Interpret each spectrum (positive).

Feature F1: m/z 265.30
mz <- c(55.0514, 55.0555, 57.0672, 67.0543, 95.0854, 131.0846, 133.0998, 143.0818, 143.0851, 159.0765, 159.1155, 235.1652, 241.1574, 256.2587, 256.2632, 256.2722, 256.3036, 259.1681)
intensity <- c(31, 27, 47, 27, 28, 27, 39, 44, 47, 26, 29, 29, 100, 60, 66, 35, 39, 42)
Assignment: No confident match or formula. tR 17.2 min.

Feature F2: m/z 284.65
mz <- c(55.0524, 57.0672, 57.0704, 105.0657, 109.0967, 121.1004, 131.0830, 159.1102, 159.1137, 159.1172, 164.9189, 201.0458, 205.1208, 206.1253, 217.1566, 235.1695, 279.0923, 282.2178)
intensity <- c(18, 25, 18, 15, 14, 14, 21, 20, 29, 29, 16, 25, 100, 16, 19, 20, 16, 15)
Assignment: No confident match or formula. tR 17.2 min.

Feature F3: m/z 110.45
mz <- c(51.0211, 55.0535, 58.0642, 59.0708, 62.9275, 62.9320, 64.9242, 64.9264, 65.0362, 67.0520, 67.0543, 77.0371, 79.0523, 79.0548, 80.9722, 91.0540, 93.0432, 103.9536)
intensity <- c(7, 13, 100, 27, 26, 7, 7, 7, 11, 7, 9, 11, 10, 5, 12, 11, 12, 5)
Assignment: No confident match or formula. tR 17.3 min.

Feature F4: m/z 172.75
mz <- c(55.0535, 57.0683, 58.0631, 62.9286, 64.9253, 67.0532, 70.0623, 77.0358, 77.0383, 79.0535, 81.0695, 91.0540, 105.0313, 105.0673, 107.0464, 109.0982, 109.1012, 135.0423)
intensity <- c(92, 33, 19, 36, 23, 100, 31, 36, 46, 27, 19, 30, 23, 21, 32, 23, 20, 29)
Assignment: No confident match or formula. tR 17.3 min.

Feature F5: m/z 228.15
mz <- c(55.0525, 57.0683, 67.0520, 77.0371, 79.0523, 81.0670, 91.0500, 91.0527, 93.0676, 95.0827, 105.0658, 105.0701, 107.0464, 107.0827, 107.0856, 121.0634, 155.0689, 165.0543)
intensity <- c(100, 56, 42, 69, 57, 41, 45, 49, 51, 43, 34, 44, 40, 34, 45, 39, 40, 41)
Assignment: By mass alone: 107.0856 C8H11+, 105.0701 C8H9+. tR 17.3 min.

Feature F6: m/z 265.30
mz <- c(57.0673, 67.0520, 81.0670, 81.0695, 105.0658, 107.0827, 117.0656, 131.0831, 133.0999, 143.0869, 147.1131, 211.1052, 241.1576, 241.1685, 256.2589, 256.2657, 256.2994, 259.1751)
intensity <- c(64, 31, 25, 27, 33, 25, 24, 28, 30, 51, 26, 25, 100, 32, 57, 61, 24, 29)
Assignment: Unknown. tR 17.3 min.

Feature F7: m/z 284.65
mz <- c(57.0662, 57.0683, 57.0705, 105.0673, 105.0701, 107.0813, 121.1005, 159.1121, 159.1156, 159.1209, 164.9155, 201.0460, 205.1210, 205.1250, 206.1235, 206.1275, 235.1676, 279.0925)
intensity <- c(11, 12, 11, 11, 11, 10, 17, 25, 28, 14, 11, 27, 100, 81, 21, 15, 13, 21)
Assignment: Unassigned. tR 17.3 min.

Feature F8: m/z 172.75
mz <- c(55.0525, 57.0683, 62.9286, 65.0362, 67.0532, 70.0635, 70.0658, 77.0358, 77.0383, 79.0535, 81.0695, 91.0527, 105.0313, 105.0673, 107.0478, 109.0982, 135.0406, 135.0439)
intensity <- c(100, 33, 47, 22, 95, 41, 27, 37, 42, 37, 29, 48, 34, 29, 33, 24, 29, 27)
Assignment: Unassigned. tR 17.3 min.

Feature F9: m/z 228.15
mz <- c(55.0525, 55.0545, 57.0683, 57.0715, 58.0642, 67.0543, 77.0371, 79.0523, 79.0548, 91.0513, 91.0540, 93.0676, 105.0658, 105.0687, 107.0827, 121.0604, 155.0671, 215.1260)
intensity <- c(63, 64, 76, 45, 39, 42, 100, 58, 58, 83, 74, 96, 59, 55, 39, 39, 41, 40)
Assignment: By mass alone: 91.0540 C7H7+, 67.0543 C5H7+, 55.0545 C4H7+. tR 17.3 min.

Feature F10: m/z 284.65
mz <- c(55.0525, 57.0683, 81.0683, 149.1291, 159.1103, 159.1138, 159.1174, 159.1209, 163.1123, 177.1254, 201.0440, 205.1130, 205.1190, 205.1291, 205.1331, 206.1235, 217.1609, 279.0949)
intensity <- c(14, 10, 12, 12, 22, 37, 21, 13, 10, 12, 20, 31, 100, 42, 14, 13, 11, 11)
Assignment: Unknown. tR 17.3 min.

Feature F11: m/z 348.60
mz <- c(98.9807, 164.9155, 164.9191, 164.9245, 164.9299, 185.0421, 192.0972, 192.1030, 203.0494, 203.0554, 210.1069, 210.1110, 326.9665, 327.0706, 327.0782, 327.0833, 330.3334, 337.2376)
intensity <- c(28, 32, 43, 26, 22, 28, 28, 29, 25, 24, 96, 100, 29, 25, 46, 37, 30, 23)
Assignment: No confident match or formula. tR 17.3 min.

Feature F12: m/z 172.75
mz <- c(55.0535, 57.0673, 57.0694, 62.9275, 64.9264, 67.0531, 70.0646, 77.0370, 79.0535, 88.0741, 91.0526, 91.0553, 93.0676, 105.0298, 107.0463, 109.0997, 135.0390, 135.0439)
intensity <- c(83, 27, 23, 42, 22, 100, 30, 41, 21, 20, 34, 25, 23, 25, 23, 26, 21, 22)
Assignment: Unknown. tR 17.3 min.

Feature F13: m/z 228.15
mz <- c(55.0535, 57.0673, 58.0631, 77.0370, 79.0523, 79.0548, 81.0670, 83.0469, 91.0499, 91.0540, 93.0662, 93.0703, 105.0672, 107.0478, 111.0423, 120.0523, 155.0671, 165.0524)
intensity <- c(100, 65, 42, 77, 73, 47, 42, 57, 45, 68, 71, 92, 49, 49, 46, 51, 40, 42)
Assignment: By mass alone: 93.0703 C7H9+, 91.0540 C7H7+, 79.0548 C6H7+. tR 17.3 min.

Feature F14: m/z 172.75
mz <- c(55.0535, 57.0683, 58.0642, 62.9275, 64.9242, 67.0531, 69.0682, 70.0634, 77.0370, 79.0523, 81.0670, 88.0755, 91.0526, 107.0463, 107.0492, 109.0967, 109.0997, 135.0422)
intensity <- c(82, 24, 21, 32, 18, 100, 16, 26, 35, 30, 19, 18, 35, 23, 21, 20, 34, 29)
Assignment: No confident match or formula. tR 17.3 min.

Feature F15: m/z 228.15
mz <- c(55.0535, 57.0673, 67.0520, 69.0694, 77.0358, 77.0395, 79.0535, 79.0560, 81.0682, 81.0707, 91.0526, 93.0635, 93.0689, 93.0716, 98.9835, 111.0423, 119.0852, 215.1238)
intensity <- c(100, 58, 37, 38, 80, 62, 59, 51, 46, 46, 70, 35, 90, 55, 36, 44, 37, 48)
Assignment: By mass alone: 119.0852 C9H11+. tR 17.3 min.

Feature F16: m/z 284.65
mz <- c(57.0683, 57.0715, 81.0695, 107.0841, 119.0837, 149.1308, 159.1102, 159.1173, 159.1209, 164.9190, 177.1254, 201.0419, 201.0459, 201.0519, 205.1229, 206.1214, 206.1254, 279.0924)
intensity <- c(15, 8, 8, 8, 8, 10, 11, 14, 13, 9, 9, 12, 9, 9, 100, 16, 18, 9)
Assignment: By mass alone: 81.0695 C6H9+. tR 17.3 min.

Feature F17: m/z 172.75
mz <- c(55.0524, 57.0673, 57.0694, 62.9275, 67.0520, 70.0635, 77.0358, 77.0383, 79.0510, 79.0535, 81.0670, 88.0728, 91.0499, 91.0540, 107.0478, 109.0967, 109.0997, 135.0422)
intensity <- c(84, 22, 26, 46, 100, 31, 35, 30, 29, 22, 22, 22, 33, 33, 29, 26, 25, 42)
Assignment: Unknown. tR 17.3 min.

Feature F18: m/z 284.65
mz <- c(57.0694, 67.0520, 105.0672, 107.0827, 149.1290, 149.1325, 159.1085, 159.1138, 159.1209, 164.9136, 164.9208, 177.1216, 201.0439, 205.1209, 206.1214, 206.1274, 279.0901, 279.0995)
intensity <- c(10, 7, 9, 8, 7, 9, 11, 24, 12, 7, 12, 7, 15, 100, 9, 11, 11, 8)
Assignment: Unknown. tR 17.3 min.

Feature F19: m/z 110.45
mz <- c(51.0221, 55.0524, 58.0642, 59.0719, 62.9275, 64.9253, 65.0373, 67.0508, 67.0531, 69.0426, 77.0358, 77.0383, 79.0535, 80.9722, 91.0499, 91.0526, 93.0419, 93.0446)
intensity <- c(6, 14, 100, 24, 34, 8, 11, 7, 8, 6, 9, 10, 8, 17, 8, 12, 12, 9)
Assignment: Unassigned. tR 17.3 min.

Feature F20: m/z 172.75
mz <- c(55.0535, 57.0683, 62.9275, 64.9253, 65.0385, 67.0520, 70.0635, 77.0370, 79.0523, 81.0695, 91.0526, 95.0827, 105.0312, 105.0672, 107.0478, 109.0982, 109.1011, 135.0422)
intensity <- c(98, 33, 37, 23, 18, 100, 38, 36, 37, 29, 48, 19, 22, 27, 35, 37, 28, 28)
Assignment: Not annotated. tR 17.3 min.

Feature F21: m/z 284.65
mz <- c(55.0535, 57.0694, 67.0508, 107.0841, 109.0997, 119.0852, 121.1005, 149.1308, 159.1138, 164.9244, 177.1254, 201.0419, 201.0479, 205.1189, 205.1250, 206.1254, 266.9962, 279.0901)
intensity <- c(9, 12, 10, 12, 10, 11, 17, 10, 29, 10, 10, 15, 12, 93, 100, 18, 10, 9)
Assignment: Unknown. tR 17.3 min.

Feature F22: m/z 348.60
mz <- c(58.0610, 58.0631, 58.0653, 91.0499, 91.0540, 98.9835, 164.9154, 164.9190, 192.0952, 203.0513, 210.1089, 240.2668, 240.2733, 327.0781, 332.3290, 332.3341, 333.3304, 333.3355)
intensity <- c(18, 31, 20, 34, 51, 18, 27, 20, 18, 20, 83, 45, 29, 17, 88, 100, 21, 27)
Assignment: By mass alone: 91.0540 C7H7+, 58.0653 C3H8N+. tR 17.3 min.

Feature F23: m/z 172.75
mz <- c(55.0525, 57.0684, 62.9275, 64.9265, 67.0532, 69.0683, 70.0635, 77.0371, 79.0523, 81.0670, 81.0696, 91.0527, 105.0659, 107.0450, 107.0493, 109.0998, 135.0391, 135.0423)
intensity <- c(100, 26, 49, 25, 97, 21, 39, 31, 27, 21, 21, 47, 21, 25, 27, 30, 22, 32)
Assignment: No annotation. tR 17.3 min.

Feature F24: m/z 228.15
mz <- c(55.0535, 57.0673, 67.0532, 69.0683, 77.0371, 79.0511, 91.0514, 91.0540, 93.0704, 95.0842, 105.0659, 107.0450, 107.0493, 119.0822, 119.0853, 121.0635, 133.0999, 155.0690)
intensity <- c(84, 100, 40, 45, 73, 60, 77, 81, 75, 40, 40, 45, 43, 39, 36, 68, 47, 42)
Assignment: By mass alone: 119.0853 C9H11+, 93.0704 C7H9+, 91.0540 C7H7+. tR 17.3 min.

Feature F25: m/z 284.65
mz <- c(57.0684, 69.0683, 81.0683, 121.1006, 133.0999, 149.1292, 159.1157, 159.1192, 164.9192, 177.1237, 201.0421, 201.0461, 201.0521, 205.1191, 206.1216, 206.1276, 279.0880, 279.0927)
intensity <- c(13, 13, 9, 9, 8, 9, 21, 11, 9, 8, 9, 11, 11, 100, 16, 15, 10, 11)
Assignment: Unknown. tR 17.3 min.

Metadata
Organism listed for the study: Water
Study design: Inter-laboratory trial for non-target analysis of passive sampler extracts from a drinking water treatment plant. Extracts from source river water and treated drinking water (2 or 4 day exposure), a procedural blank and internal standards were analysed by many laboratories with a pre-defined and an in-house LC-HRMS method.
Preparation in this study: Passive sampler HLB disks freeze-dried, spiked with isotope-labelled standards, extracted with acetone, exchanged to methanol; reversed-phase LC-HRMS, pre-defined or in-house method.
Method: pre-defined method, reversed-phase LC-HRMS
Material: drinking water passive sampler extract
Tags: Network
